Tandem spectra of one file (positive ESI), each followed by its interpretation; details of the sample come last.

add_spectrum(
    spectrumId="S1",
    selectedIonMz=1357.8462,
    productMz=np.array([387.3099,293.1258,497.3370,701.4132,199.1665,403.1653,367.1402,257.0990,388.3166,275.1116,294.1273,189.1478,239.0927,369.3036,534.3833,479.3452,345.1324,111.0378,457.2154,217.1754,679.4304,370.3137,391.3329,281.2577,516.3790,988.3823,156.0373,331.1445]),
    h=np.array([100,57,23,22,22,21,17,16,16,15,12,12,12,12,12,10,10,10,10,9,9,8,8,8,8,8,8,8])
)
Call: Best ion formula, uncertain: C68H125O26+. This scan alone may not settle the call. (p = 0.74). Observed at 462 s.
Candidates for C34H62O13 [2M+H]+, with the chance of each: CCCCCCCCCC(CC(=O)OC(CCCCCCC)CC(=O)O)OC1OC(C)C(O)C(O)C1OC1OC(C)C(O)C(O)C1O: 6%; CCCCCCCCCC(CC(=O)O)OC(=O)CC(CCCCCCC)OC1OC(C)C(O)C(O)C1OC1OC(C)C(O)C(O)C1O: 4%; something else: 90%
Assigned peaks: m/z 497.3370 C35H45O2+; m/z 457.2154 C33H29O2+; m/z 391.3329 C29H43+; m/z 387.3099 C22H43O5+; m/z 367.1402 C18H23O8+; m/z 345.1324 C19H21O6+; m/z 275.1116 C12H19O7+; m/z 239.0927 C12H15O5+; m/z 189.1478 C10H21O3+

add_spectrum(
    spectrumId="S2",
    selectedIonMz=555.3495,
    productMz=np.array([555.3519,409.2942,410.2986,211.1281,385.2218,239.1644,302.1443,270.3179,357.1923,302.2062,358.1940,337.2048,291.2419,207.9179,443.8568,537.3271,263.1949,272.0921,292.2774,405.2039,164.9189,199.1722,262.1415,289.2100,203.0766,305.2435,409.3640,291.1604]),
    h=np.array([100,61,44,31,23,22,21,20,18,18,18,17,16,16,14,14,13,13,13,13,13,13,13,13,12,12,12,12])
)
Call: Ion formula C28H52NaO9+; adduct and structure open. This scan alone may not settle the call. Observed at 493 s.

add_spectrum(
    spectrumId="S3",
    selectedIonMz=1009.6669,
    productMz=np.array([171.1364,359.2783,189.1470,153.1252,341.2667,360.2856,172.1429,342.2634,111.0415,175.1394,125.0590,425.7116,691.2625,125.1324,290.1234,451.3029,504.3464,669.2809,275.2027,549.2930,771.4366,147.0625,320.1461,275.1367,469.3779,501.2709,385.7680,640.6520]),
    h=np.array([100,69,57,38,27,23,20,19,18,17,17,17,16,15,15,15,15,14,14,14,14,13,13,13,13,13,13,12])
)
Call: Best ion formula, uncertain: C52H97O18+. Another ion of the same compound would help confirm this. (p = 0.79). Observed at 452 s.
Assigned peaks: m/z 771.4366 C36H67O17+; m/z 640.6520 C45H84O+•; m/z 504.3464 C30H48O6+•; m/z 501.2709 C25H41O10+; m/z 451.3029 C26H43O6+; m/z 359.2783 C20H39O5+; m/z 341.2667 C20H37O4+; m/z 189.1470 C10H21O3+; m/z 171.1364 C10H19O2+; m/z 125.1324 C9H17+; m/z 125.0590 C7H9O2+

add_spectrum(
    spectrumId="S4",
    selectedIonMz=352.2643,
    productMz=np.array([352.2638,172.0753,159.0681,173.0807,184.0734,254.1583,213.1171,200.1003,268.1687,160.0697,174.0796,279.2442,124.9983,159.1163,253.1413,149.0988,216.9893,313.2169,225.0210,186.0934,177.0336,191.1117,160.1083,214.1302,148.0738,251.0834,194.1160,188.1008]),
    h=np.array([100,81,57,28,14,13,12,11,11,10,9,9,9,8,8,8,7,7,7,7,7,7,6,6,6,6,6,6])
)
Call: Ion C24H34NO+, likely [M+H]+ of C24H33NO; structure open. Class: Quinolines and derivatives. (p = 0.77). Observed at 454 s.
Candidates for C24H33NO [M+H]+, with the chance of each: 2-pentadeca-6,9-dienyl-1H-quinolin-4-one, CCCCCC=CCC=CCCCCCc1cc(=O)c2ccccc2[nH]1: 38%; something else: 62%
Assigned peaks: m/z 352.2638 precursor; m/z 268.1687 C18H22NO+; m/z 172.0753 C11H10NO+; m/z 159.1163 C12H15+; m/z 159.0681 C10H9NO+•

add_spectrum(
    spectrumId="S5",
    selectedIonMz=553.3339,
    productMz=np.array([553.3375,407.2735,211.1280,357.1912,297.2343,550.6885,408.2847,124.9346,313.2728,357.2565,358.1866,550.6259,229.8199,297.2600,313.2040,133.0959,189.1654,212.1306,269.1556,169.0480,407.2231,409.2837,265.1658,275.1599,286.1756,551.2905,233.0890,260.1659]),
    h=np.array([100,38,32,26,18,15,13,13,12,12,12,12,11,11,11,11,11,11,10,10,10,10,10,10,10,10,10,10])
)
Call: Ion formula C28H50NaO9+; adduct and structure open. This scan alone may not settle the call. Observed at 474 s.

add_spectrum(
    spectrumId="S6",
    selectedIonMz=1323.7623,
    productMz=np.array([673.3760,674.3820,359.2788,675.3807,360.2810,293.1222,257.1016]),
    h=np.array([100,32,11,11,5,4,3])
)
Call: Best ion formula, uncertain: C64H116NaO26+. Another ion of the same compound would help confirm this. Much of the strong signal is not assigned to this ion. Observed at 420 s.

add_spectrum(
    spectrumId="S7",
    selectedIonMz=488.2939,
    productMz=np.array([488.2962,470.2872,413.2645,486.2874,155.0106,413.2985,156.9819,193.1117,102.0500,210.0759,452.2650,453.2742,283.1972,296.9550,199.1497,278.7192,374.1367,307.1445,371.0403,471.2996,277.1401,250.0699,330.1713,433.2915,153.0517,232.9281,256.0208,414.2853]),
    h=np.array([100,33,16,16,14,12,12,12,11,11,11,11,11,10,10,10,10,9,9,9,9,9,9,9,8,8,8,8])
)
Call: Best ion formula, uncertain: C26H43NNaO6+. This scan alone may not settle the call. Observed at 302 s.

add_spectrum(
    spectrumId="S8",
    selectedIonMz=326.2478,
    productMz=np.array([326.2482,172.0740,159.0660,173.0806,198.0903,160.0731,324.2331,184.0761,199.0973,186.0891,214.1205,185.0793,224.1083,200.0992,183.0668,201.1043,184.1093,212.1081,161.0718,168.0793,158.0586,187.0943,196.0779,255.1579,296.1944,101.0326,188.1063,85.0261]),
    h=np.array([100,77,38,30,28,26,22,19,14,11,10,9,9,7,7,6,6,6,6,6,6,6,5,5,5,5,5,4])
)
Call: Ion formula C22H32NO+; adduct and structure open. This scan alone may not settle the call. Observed at 435 s.

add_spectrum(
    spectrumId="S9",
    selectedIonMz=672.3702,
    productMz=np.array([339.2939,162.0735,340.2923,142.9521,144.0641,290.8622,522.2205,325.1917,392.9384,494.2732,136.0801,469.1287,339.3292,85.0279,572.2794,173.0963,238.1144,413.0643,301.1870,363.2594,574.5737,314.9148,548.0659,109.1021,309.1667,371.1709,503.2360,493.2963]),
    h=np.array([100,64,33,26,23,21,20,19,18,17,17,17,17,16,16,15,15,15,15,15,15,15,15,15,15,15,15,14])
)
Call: Low-mass fragments fit 109.1021 C8H13+, 85.0279 C4H5O2+. No formula scored well. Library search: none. Observed at 397 s.

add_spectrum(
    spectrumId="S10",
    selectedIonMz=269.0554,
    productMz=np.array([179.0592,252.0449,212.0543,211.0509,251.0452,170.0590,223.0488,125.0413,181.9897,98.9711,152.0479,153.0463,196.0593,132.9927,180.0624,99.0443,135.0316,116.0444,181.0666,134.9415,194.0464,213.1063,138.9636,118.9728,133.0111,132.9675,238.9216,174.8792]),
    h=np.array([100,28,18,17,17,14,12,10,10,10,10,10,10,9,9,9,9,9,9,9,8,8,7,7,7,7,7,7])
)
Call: Likely Phenazine-1,6-dicarboxylic acid, O=C(O)c1cccc2nc3c(C(=O)O)cccc3nc12 or a close isomer (C14H8N2O4, [M+H]+). Class: Diazanaphthalenes. (p = 0.74). Observed at 256 s.
Candidates for C14H8N2O4 [M+H]+, with the chance of each: Phenazine-1,6-dicarboxylic acid, O=C(O)c1cccc2nc3c(C(=O)O)cccc3nc12: 40%; phenazine-1,4-dicarboxylic acid, O=C(O)c1ccc(C(=O)O)c2nc3ccccc3nc12: 10%; phenazine-1,9-dicarboxylic acid, O=C(O)c1cccc2nc3cccc(C(=O)O)c3nc12: 7%; phenazine-1,2-dicarboxylic acid, O=C(O)c1ccc2nc3ccccc3nc2c1C(=O)O: 3%; something else: 40%
Assigned peaks: m/z 223.0488 C13H7N2O2+; m/z 211.0509 C12H7N2O2+; m/z 179.0592 C12H7N2+; m/z 170.0590 C11H8NO+

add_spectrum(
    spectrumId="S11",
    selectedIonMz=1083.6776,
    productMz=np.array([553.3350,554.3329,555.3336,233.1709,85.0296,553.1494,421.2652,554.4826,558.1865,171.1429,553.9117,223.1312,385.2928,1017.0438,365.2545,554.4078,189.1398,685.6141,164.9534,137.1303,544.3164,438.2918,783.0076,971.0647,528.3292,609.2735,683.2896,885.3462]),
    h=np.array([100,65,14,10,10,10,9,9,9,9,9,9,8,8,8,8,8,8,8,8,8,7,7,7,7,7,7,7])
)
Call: Best ion formula, uncertain: C56H100NaO18+. This scan alone may not settle the call. Much of the strong signal is not assigned to this ion. Observed at 478 s.

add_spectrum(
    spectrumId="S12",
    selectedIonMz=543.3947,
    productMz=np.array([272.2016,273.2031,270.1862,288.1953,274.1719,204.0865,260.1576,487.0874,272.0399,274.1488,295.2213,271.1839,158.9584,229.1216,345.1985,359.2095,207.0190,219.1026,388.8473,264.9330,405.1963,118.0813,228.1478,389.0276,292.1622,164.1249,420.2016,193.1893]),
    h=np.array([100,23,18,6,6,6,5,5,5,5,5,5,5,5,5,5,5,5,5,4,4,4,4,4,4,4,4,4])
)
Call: Best ion formula, uncertain: C36H51N2O2+. This scan alone may not settle the call. (p = 0.81). Observed at 375 s.
Assigned peaks: m/z 359.2095 C24H27N2O+; m/z 288.1953 C18H26NO2+; m/z 272.2016 C18H26NO+; m/z 270.1862 C18H24NO+; m/z 229.1216 C15H17O2+

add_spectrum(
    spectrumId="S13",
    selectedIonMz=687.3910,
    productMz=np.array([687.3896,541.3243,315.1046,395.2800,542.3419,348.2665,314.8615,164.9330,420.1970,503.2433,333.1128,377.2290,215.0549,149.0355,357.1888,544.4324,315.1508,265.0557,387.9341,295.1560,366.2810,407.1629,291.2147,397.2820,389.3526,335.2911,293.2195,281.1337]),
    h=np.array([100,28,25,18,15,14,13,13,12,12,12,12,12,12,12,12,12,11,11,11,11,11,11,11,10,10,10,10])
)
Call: Best ion formula, uncertain: C33H60NaO13+. This scan alone may not settle the call. (p = 0.86). Observed at 439 s.
Assigned peaks: m/z 687.3896 precursor; m/z 541.3243 C25H49O12+; m/z 503.2433 C22H40NaO11+; m/z 397.2820 C19H41O8+; m/z 395.2800 C23H39O5+; m/z 348.2665 C22H36O3+•; m/z 335.2911 C20H40NaO2+; m/z 291.2147 C15H31O5+; m/z 265.0557 C9H13O9+; m/z 215.0549 C9H11O6+

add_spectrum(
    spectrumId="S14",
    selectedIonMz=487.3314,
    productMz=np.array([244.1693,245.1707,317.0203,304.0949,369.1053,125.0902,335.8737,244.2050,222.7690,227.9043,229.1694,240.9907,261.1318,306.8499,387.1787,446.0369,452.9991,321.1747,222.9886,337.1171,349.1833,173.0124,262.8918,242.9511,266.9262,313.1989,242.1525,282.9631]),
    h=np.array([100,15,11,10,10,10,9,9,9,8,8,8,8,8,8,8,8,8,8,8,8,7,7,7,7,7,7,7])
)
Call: Best ion formula, uncertain: C32H43N2O2+. (p = 0.54). Observed at 325 s.
Assigned peaks: m/z 244.2050 C17H26N+; m/z 244.1693 C16H22NO+; m/z 242.1525 C16H20NO+; m/z 229.1694 C15H21N2+

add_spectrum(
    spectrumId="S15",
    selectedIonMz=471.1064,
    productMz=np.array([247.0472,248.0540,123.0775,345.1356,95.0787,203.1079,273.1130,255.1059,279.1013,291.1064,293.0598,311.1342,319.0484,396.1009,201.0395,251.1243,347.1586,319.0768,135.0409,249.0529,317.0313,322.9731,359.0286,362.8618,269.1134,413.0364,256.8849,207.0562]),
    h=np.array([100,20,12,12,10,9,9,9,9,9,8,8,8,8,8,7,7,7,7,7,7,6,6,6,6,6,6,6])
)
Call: [2M+Na]+ of C13H8N2O2; a weak lead is phenazine-1-carboxylic acid, O=C(O)c1cccc2nc3ccccc3nc12 or something close to it. Another ion of the same compound would help confirm this. (p = 0.56). Observed at 287 s.
Assigned peaks: m/z 207.0562 C13H7N2O+

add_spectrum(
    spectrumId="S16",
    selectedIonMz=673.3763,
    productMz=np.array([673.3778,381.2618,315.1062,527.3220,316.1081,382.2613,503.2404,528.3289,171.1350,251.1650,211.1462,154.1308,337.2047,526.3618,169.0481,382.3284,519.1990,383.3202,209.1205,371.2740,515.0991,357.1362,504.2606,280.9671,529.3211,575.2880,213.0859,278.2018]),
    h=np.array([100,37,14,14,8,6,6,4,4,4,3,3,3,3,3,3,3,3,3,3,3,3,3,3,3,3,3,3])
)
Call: Ion C32H58NaO13+, likely [M+Na]+ of C32H58O13; structure open. (p = 0.73). Observed at 417 s.
Candidates for C32H58O13 [M+Na]+, with the chance of each: Rha-Rha-C10-C10, CCCCCCCC(CC(=O)O)OC(=O)CC(CCCCCCC)OC1OC(C)C(O)C(O)C1OC1OC(C)C(O)C(O)C1O: 38%; CCCCCCCC(CC(=O)O)OC(=O)CC(CCCCCCC)OC1OC(C)C(O)C(OC2OC(C)C(O)C(O)C2O)C1O: 6%; CCCCCCCC(CC(=O)O)OC(=O)CC(CCCCCCC)OC1(OC2OC(C)C(O)C(O)C2O)COC(C)C(O)C1O: 6%; CC1OC(OC2C(OCCCCCCCCCC(=O)OCCCCCCCCCC(=O)O)OC(C)C(O)C2O)C(O)C(O)C1O: 4%; something else: 46%
Assigned peaks: m/z 673.3778 precursor; m/z 529.3211 C24H49O12+; m/z 371.2740 C19H40NaO5+; m/z 357.1362 C13H25O11+; m/z 251.1650 C15H23O3+

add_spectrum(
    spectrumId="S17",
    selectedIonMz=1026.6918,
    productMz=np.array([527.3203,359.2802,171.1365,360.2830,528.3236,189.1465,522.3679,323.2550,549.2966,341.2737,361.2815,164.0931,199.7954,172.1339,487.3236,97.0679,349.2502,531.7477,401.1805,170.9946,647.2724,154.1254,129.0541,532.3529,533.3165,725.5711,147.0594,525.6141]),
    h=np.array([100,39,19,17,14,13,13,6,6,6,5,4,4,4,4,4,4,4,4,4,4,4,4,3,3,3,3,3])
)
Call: Ion formula C52H100NO18+; adduct and structure open. Another ion of the same compound would help confirm this. Much of the strong signal is not assigned to this ion. Observed at 452 s.

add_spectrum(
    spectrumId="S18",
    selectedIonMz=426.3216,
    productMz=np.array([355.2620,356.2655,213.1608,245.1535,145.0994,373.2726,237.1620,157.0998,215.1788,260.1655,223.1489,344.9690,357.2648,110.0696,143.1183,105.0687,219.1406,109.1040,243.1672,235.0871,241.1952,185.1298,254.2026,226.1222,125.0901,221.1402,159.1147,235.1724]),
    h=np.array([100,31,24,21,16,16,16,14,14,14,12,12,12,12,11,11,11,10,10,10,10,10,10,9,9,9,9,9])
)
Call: Likely cholic acid, CC(CCC(=O)O)C1CCC2C3C(O)CC4CC(O)CCC4(C)C3CC(O)C12C or a close isomer (C24H40O5, [M+NH4]+). Much of the strong signal is not assigned to this ion. Observed at 331 s.

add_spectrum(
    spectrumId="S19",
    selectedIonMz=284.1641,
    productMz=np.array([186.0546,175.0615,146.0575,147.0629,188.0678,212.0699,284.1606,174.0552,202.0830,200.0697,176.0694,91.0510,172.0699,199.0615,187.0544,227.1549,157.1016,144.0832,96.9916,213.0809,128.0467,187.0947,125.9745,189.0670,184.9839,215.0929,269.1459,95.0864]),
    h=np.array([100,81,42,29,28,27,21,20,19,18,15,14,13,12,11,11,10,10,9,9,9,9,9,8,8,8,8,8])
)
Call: Best ion formula, uncertain: C18H22NO2+. This scan alone may not settle the call. (p = 0.83). Observed at 412 s.
Assigned peaks: m/z 212.0699 C13H10NO2+; m/z 200.0697 C12H10NO2+; m/z 199.0615 C12H9NO2+•; m/z 186.0546 C11H8NO2+; m/z 176.0694 C10H10NO2+; m/z 175.0615 C10H9NO2+•; m/z 174.0552 C10H8NO2+; m/z 157.1016 C12H13+; m/z 95.0864 C7H11+

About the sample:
Organism or sample type: Pseudomonas aeruginosa
Mass spectrometer: maXis
Treatment: no bicarbonate (control)
Strain: PA14
Project: Bicarbonate and Pseudomonas 3D
MassIVE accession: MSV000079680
